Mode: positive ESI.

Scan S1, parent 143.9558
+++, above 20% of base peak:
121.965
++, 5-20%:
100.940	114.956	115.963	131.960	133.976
Reads as inorganic or metal-containing ion. This scan alone may not settle the call. Retention 10.5 min.

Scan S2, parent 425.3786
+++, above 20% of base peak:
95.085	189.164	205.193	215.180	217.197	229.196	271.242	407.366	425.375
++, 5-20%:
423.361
Peaks explained: 407.366 C30H47+, 271.242 C20H31+, 189.164 C14H21+, 95.085 C7H11+. The ion is C30H49O+. Retention 8.8 min.

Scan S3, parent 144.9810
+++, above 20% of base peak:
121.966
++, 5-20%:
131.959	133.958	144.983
Tentative composition C2H7ClO3P+. This scan alone may not settle the call. Much of the strong signal is not assigned to this ion. Retention 10.0 min.

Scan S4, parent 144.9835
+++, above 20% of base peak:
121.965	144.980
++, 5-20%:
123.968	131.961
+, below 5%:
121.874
Tentative composition C5H2N2NaS+. This scan alone may not settle the call. Much of the strong signal is not assigned to this ion. Retention 9.1 min.

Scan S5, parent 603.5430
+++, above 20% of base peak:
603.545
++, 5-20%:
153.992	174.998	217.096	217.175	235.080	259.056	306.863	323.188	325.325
Tentative composition C36H72N2NaO3+. This ion alone may not settle the call. Retention 10.0 min.

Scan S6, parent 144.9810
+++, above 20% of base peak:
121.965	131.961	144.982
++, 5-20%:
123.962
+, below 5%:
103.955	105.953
Reads as inorganic or metal-containing ion. Retention 10.5 min.

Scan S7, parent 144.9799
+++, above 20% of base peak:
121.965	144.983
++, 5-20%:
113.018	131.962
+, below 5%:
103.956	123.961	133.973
Reads as inorganic or metal-containing ion. Retention 9.8 min.

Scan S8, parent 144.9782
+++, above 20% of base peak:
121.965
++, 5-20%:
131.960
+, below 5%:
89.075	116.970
Reads as inorganic or metal-containing ion. Retention 10.3 min.

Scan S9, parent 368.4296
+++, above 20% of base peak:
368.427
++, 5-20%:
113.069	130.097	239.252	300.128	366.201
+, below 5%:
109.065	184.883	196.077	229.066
Fragments with one fitting formula: 130.097 C5H12N3O+, 109.065 C7H9O+. Retention 9.6 min.

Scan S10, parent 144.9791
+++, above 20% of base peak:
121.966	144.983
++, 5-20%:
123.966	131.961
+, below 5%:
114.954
Reads as inorganic or metal-containing ion. This scan alone may not settle the call. Retention 10.3 min.

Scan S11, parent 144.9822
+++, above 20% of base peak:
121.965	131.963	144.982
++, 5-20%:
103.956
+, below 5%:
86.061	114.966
Reads as inorganic or metal-containing ion. Retention 9.6 min.

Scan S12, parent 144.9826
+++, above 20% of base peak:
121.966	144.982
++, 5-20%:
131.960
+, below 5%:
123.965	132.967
Reads as inorganic or metal-containing ion. Retention 9.7 min.

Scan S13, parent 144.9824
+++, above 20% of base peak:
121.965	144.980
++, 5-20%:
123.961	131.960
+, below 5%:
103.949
Reads as inorganic or metal-containing ion. Retention 9.3 min.

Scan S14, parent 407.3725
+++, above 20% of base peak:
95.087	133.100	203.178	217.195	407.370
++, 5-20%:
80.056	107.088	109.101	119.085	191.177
Fragments with one fitting formula: 119.085 C9H11+, 109.101 C8H13+. Retention 8.8 min.

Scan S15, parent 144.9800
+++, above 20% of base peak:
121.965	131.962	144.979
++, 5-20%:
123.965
Reads as inorganic or metal-containing ion. Retention 10.4 min.

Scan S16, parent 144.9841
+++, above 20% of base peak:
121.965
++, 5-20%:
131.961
Reads as inorganic or metal-containing ion. This scan alone may not settle the call. Retention 9.5 min.

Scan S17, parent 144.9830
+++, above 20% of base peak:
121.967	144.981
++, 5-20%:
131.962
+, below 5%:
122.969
Reads as inorganic or metal-containing ion. Retention 9.5 min.

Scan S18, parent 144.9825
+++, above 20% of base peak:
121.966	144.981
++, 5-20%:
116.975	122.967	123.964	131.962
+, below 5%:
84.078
Reads as inorganic or metal-containing ion. Retention 10.2 min.

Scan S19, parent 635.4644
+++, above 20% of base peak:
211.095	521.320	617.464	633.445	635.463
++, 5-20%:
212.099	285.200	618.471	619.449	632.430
Tentative composition C41H63O5+. This scan alone may not settle the call. Retention 8.7 min.

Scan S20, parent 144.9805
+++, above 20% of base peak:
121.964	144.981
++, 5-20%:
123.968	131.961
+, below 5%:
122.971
Reads as inorganic or metal-containing ion. Retention 10.0 min.

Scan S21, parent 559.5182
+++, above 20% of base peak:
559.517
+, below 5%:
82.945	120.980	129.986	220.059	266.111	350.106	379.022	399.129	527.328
Tentative composition C34H68N2NaO2+. This ion alone may not settle the call. Retention 10.3 min.

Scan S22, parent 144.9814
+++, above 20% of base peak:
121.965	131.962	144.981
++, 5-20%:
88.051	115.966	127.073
Tentative composition C2H7ClO3P+. Much of the strong signal is not assigned to this ion. Retention 8.8 min.

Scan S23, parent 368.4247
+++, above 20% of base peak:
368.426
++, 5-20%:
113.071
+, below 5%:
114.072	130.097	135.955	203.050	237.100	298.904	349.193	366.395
Fragments with one fitting formula: 130.097 C5H12N3O+, 113.071 C5H9N2O+. Retention 9.8 min.

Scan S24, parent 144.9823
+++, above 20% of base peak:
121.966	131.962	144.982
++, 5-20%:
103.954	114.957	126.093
Likely chromium adduct ion: CrC2H7NO3+. Retention 9.4 min.

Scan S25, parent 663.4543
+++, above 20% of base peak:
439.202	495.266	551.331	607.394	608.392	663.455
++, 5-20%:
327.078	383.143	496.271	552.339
Main product ions: 495.266 C30H40O4P+, 439.202 C26H32O4P+. Likely Tris(2,4-di-tert-butylphenyl)phosphate, CC(C)(C)c1ccc(OP(=O)(Oc2ccc(C(C)(C)C)cc2C(C)(C)C)Oc2ccc(C(C)(C)C)cc2C(C)(C)C)c(C(C)(C)C)c1 (C42H63O4P, [M+H]+). Retention 10.0 min.

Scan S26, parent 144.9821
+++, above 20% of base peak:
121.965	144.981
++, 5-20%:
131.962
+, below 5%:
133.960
Reads as inorganic or metal-containing ion. Retention 10.3 min.

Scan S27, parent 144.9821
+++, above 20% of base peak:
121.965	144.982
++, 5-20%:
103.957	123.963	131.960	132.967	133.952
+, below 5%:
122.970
Reads as inorganic or metal-containing ion. Retention 10.2 min.
